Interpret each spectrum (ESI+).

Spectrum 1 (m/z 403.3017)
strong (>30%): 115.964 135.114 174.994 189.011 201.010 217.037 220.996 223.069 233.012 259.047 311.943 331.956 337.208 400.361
Best ion formula, uncertain: C22H43O6+. This scan alone may not settle the call. It comes off at 553 s.

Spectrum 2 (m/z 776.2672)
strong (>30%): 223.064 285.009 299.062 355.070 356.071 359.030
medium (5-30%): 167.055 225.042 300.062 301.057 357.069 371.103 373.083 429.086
Likely siloxane background ion. It comes off at 810 s.

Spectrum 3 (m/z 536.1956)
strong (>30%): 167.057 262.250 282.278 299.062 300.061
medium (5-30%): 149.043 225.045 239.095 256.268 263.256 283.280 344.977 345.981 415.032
Likely siloxane background ion. This scan alone may not settle the call. It comes off at 871 s.

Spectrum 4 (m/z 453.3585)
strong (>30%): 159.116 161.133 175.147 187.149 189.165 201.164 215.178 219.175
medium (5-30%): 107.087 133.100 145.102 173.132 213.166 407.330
Tentatively 5beta-cholestane-3alpha,7alpha,12alpha,24,26-pentol, CC(CO)C(O)CCC(C)C1CCC2C3C(O)CC4CC(O)CCC4(C)C3CC(O)C12C or a related isomer (C27H48O5, [M+H]+). It comes off at 248 s.
Fragment ions: 107.087: C8H11+ | 133.100: C10H13+ | 145.102: C11H13+ | 159.116: C12H15+ | 161.133: C12H17+ | 173.132: C13H17+ | 175.147: C13H19+ | 187.149: C14H19+ | 189.165: C14H21+ | 201.164: C15H21+ | 213.166: C16H21+ | 215.178: C16H23+ | 219.175: C15H23O+

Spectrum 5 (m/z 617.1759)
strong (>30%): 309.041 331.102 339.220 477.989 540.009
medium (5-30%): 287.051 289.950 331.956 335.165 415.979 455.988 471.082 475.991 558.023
Best ion formula, uncertain: C24H34NaO17+. This scan alone may not settle the call. It comes off at 84 s.
Fragment ions: 339.220: C19H31O5+

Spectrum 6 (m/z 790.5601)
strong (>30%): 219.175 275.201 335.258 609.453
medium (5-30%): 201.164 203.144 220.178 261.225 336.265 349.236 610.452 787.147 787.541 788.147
Best ion formula, uncertain: C42H81NO10P+. It comes off at 644 s.
Fragment ions: 201.164: C15H21+ | 203.144: C14H19O+ | 219.175: C15H23O+ | 275.201: C18H27O2+ | 335.258: C21H35O3+ | 349.236: C21H33O4+

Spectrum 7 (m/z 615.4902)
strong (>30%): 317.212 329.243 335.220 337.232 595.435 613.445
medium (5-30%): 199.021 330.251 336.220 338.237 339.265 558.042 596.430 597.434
Best ion formula, uncertain: C39H65O5+. The selected precursor is its M+2 isotope peak. It comes off at 683 s.

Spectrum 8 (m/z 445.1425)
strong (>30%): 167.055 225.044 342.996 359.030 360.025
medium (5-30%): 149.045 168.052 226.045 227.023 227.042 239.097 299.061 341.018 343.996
Likely siloxane background ion. It comes off at 756 s.

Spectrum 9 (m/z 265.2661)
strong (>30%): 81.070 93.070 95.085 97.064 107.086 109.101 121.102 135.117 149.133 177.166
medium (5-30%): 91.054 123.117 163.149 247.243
Best ion formula, uncertain: C17H33N2+. It comes off at 426 s.
Fragment ions: 81.070: C6H9+ | 91.054: C7H7+ | 93.070: C7H9+ | 95.085: C7H11+ | 107.086: C8H11+ | 109.101: C8H13+ | 121.102: C9H13+ | 123.117: C9H15+ | 135.117: C10H15+ | 149.133: C11H17+ | 163.149: C12H19+

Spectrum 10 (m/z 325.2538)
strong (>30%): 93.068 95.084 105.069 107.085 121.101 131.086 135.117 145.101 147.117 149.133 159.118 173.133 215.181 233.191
Best ion formula, uncertain: C21H34NaO+. This ion alone may not settle the call. It comes off at 255 s.
Fragment ions: 121.101: C9H13+ | 131.086: C10H11+ | 135.117: C10H15+ | 145.101: C11H13+ | 147.117: C11H15+ | 149.133: C11H17+ | 159.118: C12H15+ | 173.133: C13H17+ | 215.181: C16H23+ | 233.191: C16H25O+ (loss of C5H9Na)

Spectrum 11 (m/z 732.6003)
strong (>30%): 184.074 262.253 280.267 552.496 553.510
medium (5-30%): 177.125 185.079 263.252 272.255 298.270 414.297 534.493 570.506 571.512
Best ion formula, uncertain: C40H83N3O6P+. It comes off at 703 s.
Fragment ions: 177.125: C7H17N2O3+ | 262.253: C18H32N+ | 272.255: C16H34NO2+ | 298.270: C18H36NO2+

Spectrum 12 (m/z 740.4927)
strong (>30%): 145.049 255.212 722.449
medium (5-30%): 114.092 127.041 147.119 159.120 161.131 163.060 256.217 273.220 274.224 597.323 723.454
Best ion formula, uncertain: C40H70NO11+. It comes off at 148 s.
Fragment ions: 114.092: C6H12NO+ | 145.049: C6H9O4+ | 147.119: C11H15+ | 161.131: C12H17+ | 163.060: C6H11O5+ | 255.212: C19H27+ | 273.220: C19H29O+ | 597.323: C31H49O11+

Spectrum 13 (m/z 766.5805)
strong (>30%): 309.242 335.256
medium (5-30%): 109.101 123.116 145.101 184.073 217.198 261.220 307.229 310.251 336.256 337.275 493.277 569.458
Best ion formula, uncertain: C44H81NO7P+. It comes off at 760 s.
Fragment ions: 109.101: C8H13+ | 123.116: C9H15+ | 145.101: C11H13+ | 184.073: C5H15NO4P+ | 261.220: C18H29O+ | 309.242: C19H33O3+ | 335.256: C21H35O3+ | 337.275: C21H37O3+

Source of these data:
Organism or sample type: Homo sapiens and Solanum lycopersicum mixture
Mass spectrometer: maXis
Extract: 70/30 methanol/water, SPE Oasis HLB
Serum percent: 25
Material: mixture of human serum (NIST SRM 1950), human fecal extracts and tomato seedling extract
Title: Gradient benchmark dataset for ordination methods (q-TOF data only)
